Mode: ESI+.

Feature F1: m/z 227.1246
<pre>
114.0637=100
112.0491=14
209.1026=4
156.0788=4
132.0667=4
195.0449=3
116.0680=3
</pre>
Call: Ion formula probably C8H15N6O2+. This spectrum alone may not be enough to confirm it. (p = 0.53). Retention 16 s.
Peak formulas, by exact mass: 112.0491 C4H6N3O+

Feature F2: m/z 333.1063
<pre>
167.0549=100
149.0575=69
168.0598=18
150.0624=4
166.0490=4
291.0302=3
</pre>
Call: Likely metal adduct ion. (p = 0.66). Retention 31 s.

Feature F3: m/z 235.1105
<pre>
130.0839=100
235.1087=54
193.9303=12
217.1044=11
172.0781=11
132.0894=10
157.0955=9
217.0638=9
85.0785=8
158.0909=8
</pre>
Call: Tentative formulas, best first: C9H19N2O3S+, score 0.14. Retention 32 s.

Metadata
Organism or sample type: Homo sapiens
Acquired on: maXis
Clinical group: healthy
Material: urine
Dataset: DrugMetabolism
Repository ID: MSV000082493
